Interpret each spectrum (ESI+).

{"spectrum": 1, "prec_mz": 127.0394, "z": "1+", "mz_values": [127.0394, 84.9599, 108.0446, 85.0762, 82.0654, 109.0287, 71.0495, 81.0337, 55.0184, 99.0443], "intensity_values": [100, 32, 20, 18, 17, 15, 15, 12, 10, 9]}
Best ion formula, uncertain: C6H7O3+. Observed at 0.1 min.

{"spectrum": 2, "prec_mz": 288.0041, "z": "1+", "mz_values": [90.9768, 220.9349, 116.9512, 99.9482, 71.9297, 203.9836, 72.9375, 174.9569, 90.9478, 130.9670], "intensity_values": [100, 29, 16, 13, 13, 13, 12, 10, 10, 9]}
Likely inorganic or metal-containing ion. Observed at 2.0 min.

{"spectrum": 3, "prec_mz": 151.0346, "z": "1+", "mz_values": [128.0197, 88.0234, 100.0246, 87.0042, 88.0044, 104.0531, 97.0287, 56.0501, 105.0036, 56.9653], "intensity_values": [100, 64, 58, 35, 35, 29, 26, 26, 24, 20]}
Unassigned. Observed at 0.7 min.

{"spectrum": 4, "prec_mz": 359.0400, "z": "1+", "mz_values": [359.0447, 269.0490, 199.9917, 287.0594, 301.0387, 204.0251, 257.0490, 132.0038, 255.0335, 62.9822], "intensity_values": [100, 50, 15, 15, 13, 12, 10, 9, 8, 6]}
Unknown. Observed at 0.8 min.

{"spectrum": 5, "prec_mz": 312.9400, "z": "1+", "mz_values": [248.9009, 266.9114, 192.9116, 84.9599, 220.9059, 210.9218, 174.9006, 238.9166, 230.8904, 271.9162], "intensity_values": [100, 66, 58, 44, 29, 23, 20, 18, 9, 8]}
Likely inorganic or metal-containing ion. Observed at 0.2 min.

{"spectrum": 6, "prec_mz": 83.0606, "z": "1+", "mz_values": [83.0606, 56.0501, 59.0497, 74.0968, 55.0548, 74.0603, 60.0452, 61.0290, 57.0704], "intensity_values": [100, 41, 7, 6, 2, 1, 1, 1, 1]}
[M+H]+ of C4H6N2; best candidate, uncertain: Fomepizole, Cc1cn[nH]c1. Observed at 1.5 min.
Structure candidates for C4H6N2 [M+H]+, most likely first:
  Fomepizole, Cc1cn[nH]c1 (63%)
  4-methylimidazole, Cc1cnc[nH]1 (6%)
  other (31%)
Annotated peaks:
  83.0606 C4H7N2+ precursor
  56.0501 C3H6N+ (HCN lost)

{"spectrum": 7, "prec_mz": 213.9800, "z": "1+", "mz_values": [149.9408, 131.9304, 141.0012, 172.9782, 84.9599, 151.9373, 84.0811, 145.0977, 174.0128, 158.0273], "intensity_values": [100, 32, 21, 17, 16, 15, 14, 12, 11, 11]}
Likely inorganic or metal-containing ion. Observed at 1.7 min.

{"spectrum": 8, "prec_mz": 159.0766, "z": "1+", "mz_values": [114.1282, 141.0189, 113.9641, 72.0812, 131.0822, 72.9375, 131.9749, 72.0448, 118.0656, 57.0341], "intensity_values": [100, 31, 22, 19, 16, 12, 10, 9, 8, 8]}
Composition C6H11N2O3+; not identified further. Another ion of the same compound would help confirm this. Some main peaks are unassigned, so the spectrum may be mixed. Observed at 1.7 min.

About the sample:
Species: Mus musculus
Acquired on: Q Exactive
Preparation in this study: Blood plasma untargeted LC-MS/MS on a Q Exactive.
Sample: time: 10 weeks; material: blood plasma
Study: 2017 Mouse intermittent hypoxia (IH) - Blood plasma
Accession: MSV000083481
